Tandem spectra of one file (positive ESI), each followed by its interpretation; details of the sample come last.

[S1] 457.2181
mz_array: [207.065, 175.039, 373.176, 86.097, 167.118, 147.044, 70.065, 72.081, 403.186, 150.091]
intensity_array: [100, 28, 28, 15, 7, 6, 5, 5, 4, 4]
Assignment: C21H33N2O9+; most likely C21H32N2O9 as [M+H]+. No structure assigned. tR 127 s.
Structure candidates for C21H32N2O9 [M+H]+, most likely first: COc1cc(C=CC(=O)NCCCCNCC(=O)C(O)C(O)C(O)CO)cc(OC)c1O (in silico): 0.21; something else: 0.79

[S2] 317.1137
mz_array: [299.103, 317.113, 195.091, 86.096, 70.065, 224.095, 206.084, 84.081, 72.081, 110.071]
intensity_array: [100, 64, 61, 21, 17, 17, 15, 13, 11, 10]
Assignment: Losses from the precursor: H2O to 299.103. C16H17N2O5+; most likely C16H16N2O5 as [M+H]+. No structure assigned. tR 132 s.
Structure candidates for C16H16N2O5 [M+H]+, most likely first: O=C(O)C(O)C(O)CC(O)c1nccc2c1[nH]c1ccccc12 (in silico): 0.15; something else: 0.85

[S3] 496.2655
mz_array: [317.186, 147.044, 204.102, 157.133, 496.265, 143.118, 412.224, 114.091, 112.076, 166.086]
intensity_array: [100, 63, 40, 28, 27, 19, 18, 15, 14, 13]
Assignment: Small ions: 157.133 C8H17N2O+, 143.118 C7H15N2O+, 114.091 C6H12NO+, 112.076 C6H10NO+. Tentative formulas, best first: C24H38N3O8+ (score 0.81, explains 100%). The first would be C24H37N3O8 as [M+H]+. tR 134 s.

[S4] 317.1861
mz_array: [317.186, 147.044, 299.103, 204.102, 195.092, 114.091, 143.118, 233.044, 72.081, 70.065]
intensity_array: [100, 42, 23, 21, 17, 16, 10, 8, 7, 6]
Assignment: Tentative composition C18H25N2O3+. Another ion of the same compound would help confirm this. tR 139 s.

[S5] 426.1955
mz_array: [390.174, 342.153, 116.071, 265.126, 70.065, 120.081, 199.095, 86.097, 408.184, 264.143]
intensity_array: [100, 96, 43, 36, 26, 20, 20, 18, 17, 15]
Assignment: Losses from the precursor: H2O to 408.184, 2 H2O to 390.174, C6H10O5 to 264.143. Tentative composition C20H29N2O8+. What was isolated is the M+1 isotope of that ion. tR 142 s.

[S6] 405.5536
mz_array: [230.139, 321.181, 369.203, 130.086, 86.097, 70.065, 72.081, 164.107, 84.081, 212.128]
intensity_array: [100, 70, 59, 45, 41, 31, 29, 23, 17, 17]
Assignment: Small ions: 164.107 C10H14NO+, 130.086 C6H12NO2+, 86.097 C5H12N+, 72.081 C4H10N+, 70.065 C4H8N+. tR 142 s.

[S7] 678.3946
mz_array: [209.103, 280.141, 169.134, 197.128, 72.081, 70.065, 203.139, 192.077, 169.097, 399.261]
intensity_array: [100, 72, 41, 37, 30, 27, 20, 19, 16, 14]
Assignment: Small ions: 169.134 C9H17N2O+, 169.097 C8H13N2O2+, 72.081 C4H10N+, 70.065 C4H8N+. tR 145 s.

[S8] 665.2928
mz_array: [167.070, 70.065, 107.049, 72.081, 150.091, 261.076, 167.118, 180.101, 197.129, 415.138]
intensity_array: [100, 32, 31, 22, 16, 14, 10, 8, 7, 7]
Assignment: Small ions: 167.070 C9H11O3+, 150.091 C9H12NO+, 107.049 C7H7O+, 72.081 C4H10N+, 70.065 C4H8N+. tR 147 s.

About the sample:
Source given for the study: environmental samples
MS platform: Q Exactive
Preparation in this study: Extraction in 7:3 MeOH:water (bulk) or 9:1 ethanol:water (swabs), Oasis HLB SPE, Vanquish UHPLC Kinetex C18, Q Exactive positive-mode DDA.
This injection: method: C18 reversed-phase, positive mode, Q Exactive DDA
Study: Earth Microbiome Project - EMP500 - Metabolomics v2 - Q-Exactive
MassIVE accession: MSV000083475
